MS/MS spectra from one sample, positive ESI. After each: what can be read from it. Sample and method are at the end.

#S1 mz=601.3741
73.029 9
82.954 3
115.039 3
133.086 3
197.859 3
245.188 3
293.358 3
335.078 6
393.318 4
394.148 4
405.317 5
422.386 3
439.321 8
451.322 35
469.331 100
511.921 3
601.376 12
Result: Ion formula C35H53O8+; adduct and structure open. Elutes at 6.3 min.

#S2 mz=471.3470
109.102 35 C8H13+
111.081 50 C7H11O+
149.132 55 C11H17+
175.149 32 C13H19+
177.164 54 C13H21+
187.148 40 C14H19+
189.164 69 C14H21+
201.164 72 C15H21+
203.180 72 C15H23+
205.159 51 C14H21O+
207.175 43 C14H23O+
247.169 41
249.149 42 C15H21O3+
407.332 58 C29H43O+ loss of CH2O2 + H2O
425.344 45 C29H45O2+ loss of CH2O2
435.327 37 C30H43O2+ loss of 2 H2O
453.336 86
471.347 100 precursor
Result: Likely formula C30H46O4 ([M+H]+, ion C30H47O4+). Class: Prenol lipids. Elutes at 6.4 min.
Possible structures (probability): CC1(C)CCC2(C(=O)O)CCC3(C)C(=CCC4C5(C)CCC(=O)C(C)(CO)C5CCC43C)C2C1 as [M+H]+: 8%; C=C(C)C1CCC2(C(=O)O)CCC3(C)C(CCC4C5(C)CCC(=O)C(C)(C)C5C(O)CC43C)C12 as [M+H]+: 7%; Asiatic Acid, CC1CCC2(C(=O)O)CCC3(C)C(=CCC4C5(C)CC(O)C(O)C(C)(CO)C5CCC43C)C2C1C as [M+H-H2O]+: 3%; something else: 82%

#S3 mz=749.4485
71.050 13 C4H7O+
85.029 70 C4H5O2+
97.029 21 C5H5O2+
115.039 34 C5H7O3+
129.055 45 C6H9O3+
133.050 14 C5H9O4+
147.065 23 C6H11O4+
189.164 14 C14H21+
201.164 15 C15H21+
205.159 12 C14H21O+
279.108 14 C11H19O8+
287.201 14 C19H27O2+
389.320 14
395.295 19 C27H39O2+
407.331 49
435.326 79
453.337 100
747.556 13
Result: Likely formula C41H64O12 ([M+H]+, ion C41H65O12+). Class: Prenol lipids. Elutes at 6.2 min.

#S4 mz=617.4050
71.050 25 C4H7O+
85.029 54 C4H5O2+
109.102 26 C8H13+
129.055 30 C6H9O3+
149.133 33 C11H17+
161.133 18 C12H17+
173.133 21 C13H17+
177.164 20 C13H21+
187.148 22 C14H19+
189.164 45 C14H21+
201.164 33 C15H21+
203.179 49 C15H23+
205.159 28 C14H21O+
207.174 19 C14H23O+
247.168 24
407.329 29
435.326 100
453.336 66
Result: Ion formula C36H57O8+; adduct and structure open. Class: Prenol lipids. Elutes at 6.4 min.

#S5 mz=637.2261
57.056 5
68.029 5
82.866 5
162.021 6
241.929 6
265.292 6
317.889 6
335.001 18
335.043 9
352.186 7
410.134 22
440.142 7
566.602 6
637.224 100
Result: Tentative composition C32H38NaO12+. Elutes at 5.9 min.

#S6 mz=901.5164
85.029 36 C4H5O2+
97.029 17 C5H5O2+
103.039 19 C4H7O3+
115.039 29 C5H7O3+
129.055 32 C6H9O3+
133.050 22 C5H9O4+
147.066 24 C6H11O4+
149.044 23 C5H9O5+
149.133 20 C11H17+
177.164 23 C13H21+
189.164 16 C14H21+
203.180 23 C15H23+
225.076 17 C11H13O5+
259.170 15 C17H23O2+
279.107 37
409.347 20 C29H45O+
437.342 100 C30H45O2+
455.353 51 C30H47O3+
Result: Tentative composition C46H77O17+. Elutes at 5.8 min.

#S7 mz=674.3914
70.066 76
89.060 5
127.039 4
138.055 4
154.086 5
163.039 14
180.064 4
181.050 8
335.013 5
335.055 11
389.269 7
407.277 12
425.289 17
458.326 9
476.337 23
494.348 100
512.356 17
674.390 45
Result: Fragments with one fitting formula: 89.060 C4H9O2+, 70.066 C4H8N+. Commonly read as 70.066 (proline immonium), though other structures fit. No formula scored well. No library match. Elutes at 6.0 min.

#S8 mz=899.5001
85.029 42 C4H5O2+
97.029 18 C5H5O2+
115.039 33 C5H7O3+
129.055 30 C6H9O3+
133.050 18 C5H9O4+
147.065 19 C6H11O4+
149.045 20 C5H9O5+
189.164 16 C14H21+
203.180 21 C15H23+
207.174 13
225.076 18 C11H13O5+
243.086 18
279.107 34 C11H19O8+
407.331 28
425.343 13 C29H45O2+
435.326 12
453.336 100
471.347 39 C30H47O4+
Result: Ion formula C46H75O17+; adduct and structure open. Class: Prenol lipids. Elutes at 5.9 min.

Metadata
Source: Anemone tomentosa
Acquired on: Orbitrap Fusion
Study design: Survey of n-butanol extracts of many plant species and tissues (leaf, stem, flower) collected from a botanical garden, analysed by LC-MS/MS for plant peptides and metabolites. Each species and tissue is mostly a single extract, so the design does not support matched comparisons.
Material: flower
Setting: botanical garden, adult live plants
Dataset: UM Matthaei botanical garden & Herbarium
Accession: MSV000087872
